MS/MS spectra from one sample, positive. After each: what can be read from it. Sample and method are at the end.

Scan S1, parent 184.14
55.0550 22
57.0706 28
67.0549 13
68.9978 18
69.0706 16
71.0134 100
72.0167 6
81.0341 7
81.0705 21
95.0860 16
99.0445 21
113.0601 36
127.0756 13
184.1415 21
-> No confident formula. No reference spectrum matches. Observed at 6.3 min.

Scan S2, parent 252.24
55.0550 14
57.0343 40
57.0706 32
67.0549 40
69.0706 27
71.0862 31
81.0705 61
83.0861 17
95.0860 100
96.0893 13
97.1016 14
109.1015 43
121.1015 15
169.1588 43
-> Ion formula probably C17H31O+. What was isolated is the M+1 isotope of that ion. (p = 0.85). Observed at 6.3 min.

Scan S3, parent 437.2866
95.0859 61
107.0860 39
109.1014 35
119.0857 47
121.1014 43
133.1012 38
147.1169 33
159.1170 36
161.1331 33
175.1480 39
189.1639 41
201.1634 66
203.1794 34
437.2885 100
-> By mass alone: 161.1331 C12H17+, 159.1170 C12H15+, 119.0857 C9H11+, 109.1014 C8H13+, 107.0860 C8H11+, 95.0859 C7H11+. No confident formula. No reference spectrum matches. Observed at 6.3 min.

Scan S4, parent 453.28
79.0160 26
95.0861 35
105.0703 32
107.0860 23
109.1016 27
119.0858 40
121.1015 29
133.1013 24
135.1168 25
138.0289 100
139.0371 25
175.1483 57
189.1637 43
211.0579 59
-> By mass alone: 119.0858 C9H11+, 109.1016 C8H13+, 107.0860 C8H11+, 105.0703 C8H9+, 95.0861 C7H11+. No confident formula. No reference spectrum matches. Observed at 6.4 min.

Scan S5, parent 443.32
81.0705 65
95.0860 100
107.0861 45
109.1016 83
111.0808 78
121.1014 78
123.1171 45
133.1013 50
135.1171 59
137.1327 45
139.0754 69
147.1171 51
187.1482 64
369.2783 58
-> By mass alone: 137.1327 C10H17+, 111.0808 C7H11O+, 109.1016 C8H13+, 107.0861 C8H11+, 95.0860 C7H11+, 81.0705 C6H9+. No confident formula. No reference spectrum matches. Observed at 6.4 min.

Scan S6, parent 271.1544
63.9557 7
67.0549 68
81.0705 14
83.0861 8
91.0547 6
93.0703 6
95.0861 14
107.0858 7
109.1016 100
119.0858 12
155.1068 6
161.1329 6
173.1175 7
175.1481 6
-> By mass alone: 161.1329 C12H17+, 119.0858 C9H11+, 109.1016 C8H13+, 107.0858 C8H11+, 95.0861 C7H11+, 93.0703 C7H9+, 91.0547 C7H7+, 83.0861 C6H11+, 81.0705 C6H9+, 67.0549 C5H7+. No confident formula. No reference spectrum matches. Observed at 6.4 min.

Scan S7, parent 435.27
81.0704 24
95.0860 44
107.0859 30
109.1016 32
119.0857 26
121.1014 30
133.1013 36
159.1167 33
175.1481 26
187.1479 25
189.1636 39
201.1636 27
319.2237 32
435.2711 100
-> By mass alone: 159.1167 C12H15+, 119.0857 C9H11+, 109.1016 C8H13+, 107.0859 C8H11+, 95.0860 C7H11+, 81.0704 C6H9+. No confident formula. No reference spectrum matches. Observed at 6.4 min.

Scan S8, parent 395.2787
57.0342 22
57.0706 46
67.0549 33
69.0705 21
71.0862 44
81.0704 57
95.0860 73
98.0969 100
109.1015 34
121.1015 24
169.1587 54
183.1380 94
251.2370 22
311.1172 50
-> By mass alone: 109.1015 C8H13+, 98.0969 C6H12N+, 95.0860 C7H11+, 81.0704 C6H9+, 71.0862 C5H11+, 69.0705 C5H9+, 67.0549 C5H7+, 57.0706 C4H9+, 57.0342 C3H5O+. No confident formula. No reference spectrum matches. Observed at 6.5 min.

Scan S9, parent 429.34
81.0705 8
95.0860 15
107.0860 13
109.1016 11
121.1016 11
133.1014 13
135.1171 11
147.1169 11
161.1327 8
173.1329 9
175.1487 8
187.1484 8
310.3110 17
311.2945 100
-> By mass alone: 173.1329 C13H17+, 161.1327 C12H17+, 109.1016 C8H13+, 107.0860 C8H11+, 95.0860 C7H11+, 81.0705 C6H9+. No confident formula. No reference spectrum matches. Observed at 6.5 min.

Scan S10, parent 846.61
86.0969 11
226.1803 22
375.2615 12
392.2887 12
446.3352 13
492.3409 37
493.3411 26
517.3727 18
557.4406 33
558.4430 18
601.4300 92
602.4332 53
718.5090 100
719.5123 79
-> By mass alone: 86.0969 C5H12N+. No confident formula. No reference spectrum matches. Observed at 6.8 min.

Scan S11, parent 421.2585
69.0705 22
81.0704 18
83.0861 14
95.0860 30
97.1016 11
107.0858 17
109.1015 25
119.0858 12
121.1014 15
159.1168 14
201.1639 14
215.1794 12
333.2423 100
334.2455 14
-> By mass alone: 159.1168 C12H15+, 119.0858 C9H11+, 109.1015 C8H13+, 107.0858 C8H11+, 97.1016 C7H13+, 95.0860 C7H11+, 83.0861 C6H11+, 81.0704 C6H9+, 69.0705 C5H9+. No confident formula. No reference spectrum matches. Observed at 6.8 min.

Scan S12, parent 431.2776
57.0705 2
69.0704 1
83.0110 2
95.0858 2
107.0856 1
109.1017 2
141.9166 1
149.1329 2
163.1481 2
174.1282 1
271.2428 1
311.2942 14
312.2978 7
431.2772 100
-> By mass alone: 174.1282 C12H16N+, 163.1481 C12H19+, 109.1017 C8H13+, 107.0856 C8H11+, 95.0858 C7H11+, 69.0704 C5H9+, 57.0705 C4H9+. No confident formula. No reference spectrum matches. Observed at 6.8 min.

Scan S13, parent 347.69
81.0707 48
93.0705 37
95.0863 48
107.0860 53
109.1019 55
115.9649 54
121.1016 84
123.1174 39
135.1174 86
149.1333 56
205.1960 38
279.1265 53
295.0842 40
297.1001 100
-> By mass alone: 109.1019 C8H13+, 107.0860 C8H11+, 95.0863 C7H11+, 93.0705 C7H9+, 81.0707 C6H9+. No confident formula. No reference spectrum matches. Observed at 6.9 min.

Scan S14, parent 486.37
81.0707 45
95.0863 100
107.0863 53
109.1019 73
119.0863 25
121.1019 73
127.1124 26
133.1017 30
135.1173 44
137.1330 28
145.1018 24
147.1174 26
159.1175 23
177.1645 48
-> By mass alone: 159.1175 C12H15+, 145.1018 C11H13+, 137.1330 C10H17+, 127.1124 C8H15O+, 119.0863 C9H11+, 109.1019 C8H13+, 107.0863 C8H11+, 95.0863 C7H11+, 81.0707 C6H9+. No confident formula. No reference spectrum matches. Observed at 6.9 min.

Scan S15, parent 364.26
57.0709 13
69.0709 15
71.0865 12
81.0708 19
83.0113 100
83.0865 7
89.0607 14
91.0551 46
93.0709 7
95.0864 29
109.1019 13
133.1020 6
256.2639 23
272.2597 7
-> By mass alone: 109.1019 C8H13+, 95.0864 C7H11+, 93.0709 C7H9+, 91.0551 C7H7+, 89.0607 C4H9O2+, 83.0865 C6H11+, 81.0708 C6H9+, 71.0865 C5H11+, 69.0709 C5H9+, 57.0709 C4H9+. Possible markers: 91.0551 (benzyl or tropylium). No confident formula. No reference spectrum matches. Observed at 7.0 min.

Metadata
Species: Euphorbiaceae
Acquired on: Q-Exactive Plus
Study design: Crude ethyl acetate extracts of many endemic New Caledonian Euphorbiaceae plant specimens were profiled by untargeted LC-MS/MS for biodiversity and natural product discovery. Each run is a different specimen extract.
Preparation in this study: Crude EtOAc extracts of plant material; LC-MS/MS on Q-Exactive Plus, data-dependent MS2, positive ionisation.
Method: Q-Exactive Plus, ddMS2, positive mode
Material: plant crude extract
Setting: New Caledonia
Extract: ethyl acetate
Data set: New Caledonian Euphorbiaceae part2
